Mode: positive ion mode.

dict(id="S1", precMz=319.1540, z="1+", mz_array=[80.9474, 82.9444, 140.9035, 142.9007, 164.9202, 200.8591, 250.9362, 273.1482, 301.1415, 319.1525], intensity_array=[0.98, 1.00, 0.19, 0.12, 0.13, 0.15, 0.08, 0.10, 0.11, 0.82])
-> Tentative composition C18H23O5+. Some main peaks are unassigned, so the spectrum may be mixed. Elutes at 0.6 min.

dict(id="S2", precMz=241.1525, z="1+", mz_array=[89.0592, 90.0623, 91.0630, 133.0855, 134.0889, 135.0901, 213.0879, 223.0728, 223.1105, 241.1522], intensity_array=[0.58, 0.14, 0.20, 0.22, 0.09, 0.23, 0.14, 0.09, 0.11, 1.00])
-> Fragments with one fitting formula: 89.0592 C4H9O2+. Possible markers: 89.0592 (polyethylene glycol unit). Formula: undetermined. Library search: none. Elutes at 2.2 min.

dict(id="S3", precMz=567.2986, z="1+", mz_array=[89.0593, 133.0857, 154.0855, 177.1114, 261.1304, 349.1802, 375.1950, 463.2498, 464.2547, 479.2065], intensity_array=[0.27, 0.38, 0.24, 0.12, 0.10, 0.12, 0.14, 1.00, 0.27, 0.24], ion=["C4H9O2+", "", "", "C8H17O4+", "C10H22NaO6+", "", "", "C20H40NaO10+", "", ""])
-> Tentative composition C24H48NaO13+. Another ion of the same compound would help confirm this. Estimated probability 0.73. Elutes at 4.7 min.

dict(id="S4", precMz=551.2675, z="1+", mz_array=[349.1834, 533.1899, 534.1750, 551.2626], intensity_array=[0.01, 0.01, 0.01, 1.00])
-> Composition C23H44NaO13+; not identified further. Another ion of the same compound would help confirm this. Elutes at 4.9 min.

dict(id="S5", precMz=406.2202, z="1+", mz_array=[62.9993, 89.0592, 107.0253, 133.0854, 151.0515, 177.1119, 195.0777, 388.1348, 388.1794, 406.2176], intensity_array=[0.07, 0.30, 0.33, 0.32, 0.31, 0.07, 0.17, 0.10, 0.10, 1.00], ion=["C2H4Cl+", "C4H9O2+", "C4H8ClO+", "", "C6H12ClO2+", "C8H17O4+", "C8H16ClO3+", "", "", "C16H37ClNO8+ precursor"])
-> [M+NH4]+ of C16H33ClO8; best candidate, uncertain: OCCOCCOCCOCCOCCOCCOCCOCCCl. Estimated probability 0.70. Elutes at 4.6 min.
Possible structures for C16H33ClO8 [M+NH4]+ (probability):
- OCCOCCOCCOCCOCCOCCOCCOCCCl, p=70%
- something else, p=30%

dict(id="S6", precMz=574.3433, z="1+", mz_array=[87.0437, 89.0592, 97.0280, 99.0435, 133.0855, 143.0699, 157.0853, 159.1015, 177.1122, 185.0806], intensity_array=[0.05, 0.38, 0.05, 0.12, 0.42, 1.00, 0.11, 0.04, 0.08, 0.04], ion=["C4H7O2+", "C4H9O2+", "C5H5O2+", "C5H7O2+", "", "C7H11O3+", "C8H13O3+", "", "C8H17O4+", "C9H13O4+"])
-> Ion C25H52NO13+, likely [M+NH4]+ of C25H48O13; structure open. Estimated probability 0.90. Elutes at 4.7 min.
Possible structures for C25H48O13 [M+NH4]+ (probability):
- C=CC(=O)OCCOCCOCCOCCOCCOCCOCCOCCOCCOCCOCCO, p=20%
- CC(=O)CCC(=O)OCCOCCOCCOCCOCCOCCOCCOCCOCCOCCO (in silico), p=13%
- something else, p=67%

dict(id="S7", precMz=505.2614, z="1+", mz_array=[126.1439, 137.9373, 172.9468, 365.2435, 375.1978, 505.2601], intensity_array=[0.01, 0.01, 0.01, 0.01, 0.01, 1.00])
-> Composition C22H42NaO11+; not identified further. Another ion of the same compound would help confirm this. Elutes at 4.7 min.

dict(id="S8", precMz=314.2176, z="1+", mz_array=[89.0593, 101.0592, 107.0699, 119.0689, 133.0855, 145.0852, 151.0959, 163.0963, 207.1216, 269.1588], intensity_array=[0.37, 0.70, 0.15, 0.10, 0.20, 0.51, 0.19, 0.31, 0.17, 1.00], ion=["C4H9O2+", "C5H9O2+", "C4H11O3+", "C5H11O3+", "", "C7H13O3+", "C6H15O4+", "C7H15O4+", "", "C11H25O7+ loss of C2H7N"])
-> Ion C13H32NO7+, likely [M+NH4]+ of C13H28O7; structure open. Estimated probability 0.86. Elutes at 0.7 min.

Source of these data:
Source given for the study: environmental samples
Mass spectrometer: LTQ Orbitrap Elite
Sample: latitude and longitude as deposited: 32.58 N, 117.13 W; setting: surf zone; material: seawater or river water; extract: PPL solid-phase extraction; method: LC-MS/MS positive mode, LTQ Orbitrap Elite; site: Imperial Beach
Study: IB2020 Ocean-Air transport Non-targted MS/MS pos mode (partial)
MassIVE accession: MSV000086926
